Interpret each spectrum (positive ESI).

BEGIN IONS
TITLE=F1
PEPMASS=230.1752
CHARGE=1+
112.112 38 C7H14N+
130.122 42 C7H16NO+ from *N1CCCCC1CCO
174.112 100 C8H16NO3+ from *OC(=O)N1CCCCC1CCO
230.175 29 C12H24NO3+ (precursor)
END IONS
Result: Likely Icaridin, CCC(C)OC(=O)N1CCCCC1CCO (C12H23NO3, [M+H]+). Class: Piperidines. tR 4.6 min.
Ranked candidates for C12H23NO3 [M+H]+: Icaridin, CCC(C)OC(=O)N1CCCCC1CCO 81%; other 19%

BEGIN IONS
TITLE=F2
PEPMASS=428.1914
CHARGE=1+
83.049 10 C5H7O+
89.060 25 C4H9O2+
111.044 22 C6H7O2+
125.060 10 C7H9O2+
133.086 12 C6H13O3+
155.070 100 C8H11O3+
173.081 59 C8H13O4+
195.123 41 C8H19O5+
215.107 9 C14H15O2+
217.106 31
241.123 9
261.134 52 C12H21O6+
269.118 10 C17H17O3+
283.133 11 C18H19O3+
287.128 12 C17H19O4+
297.113 9 C18H17O4+
301.108 10 C17H17O5+
301.144 15 C18H21O4+
305.161 48
311.128 10 C19H19O4+
315.123 12 C18H19O5+
329.139 24 C19H21O5+ (loss of CH9NO4)
333.134 15 C18H21O6+ (loss of C2H9NO3)
347.112 16
347.150 32 C19H23O6+ (loss of CH7NO3)
351.146 10
357.134 18 C20H21O6+ (loss of H9NO3)
365.121 13
365.161 15 C19H25O7+ (loss of CH5NO2)
375.106 14
375.145 35 C20H23O7+ (loss of 2 H2O + NH3)
393.116 21
393.155 47 C20H25O8+ (loss of H2O + NH3)
411.128 14
411.166 15 C20H27O9+ (loss of NH3)
428.195 11 C20H30NO9+ (precursor)
END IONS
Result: C20H30NO9+; most likely C20H26O9 as [M+NH4]+. No structure assigned. A better scan would help confirm this. tR 4.8 min.

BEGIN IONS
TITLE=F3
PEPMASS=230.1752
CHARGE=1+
112.112 27 C7H14N+
130.123 32 C7H16NO+ from *N1CCCCC1CCO
174.113 100 C8H16NO3+ from *OC(=O)N1CCCCC1CCO
230.175 41 C12H24NO3+ (precursor)
END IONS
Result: Likely Icaridin, CCC(C)OC(=O)N1CCCCC1CCO (C12H23NO3, [M+H]+). Class: Piperidines. tR 4.8 min.
Ranked candidates for C12H23NO3 [M+H]+: Icaridin, CCC(C)OC(=O)N1CCCCC1CCO 81%; other 19%

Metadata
Source given for the study: environmental samples
Instrument: Q Exactive
Study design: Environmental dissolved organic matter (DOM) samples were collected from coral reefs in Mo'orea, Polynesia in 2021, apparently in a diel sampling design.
Setting: coral reef
Material: reef water dissolved organic matter
Data set: Moorea2021 Diel PearlJam Recharge
Repository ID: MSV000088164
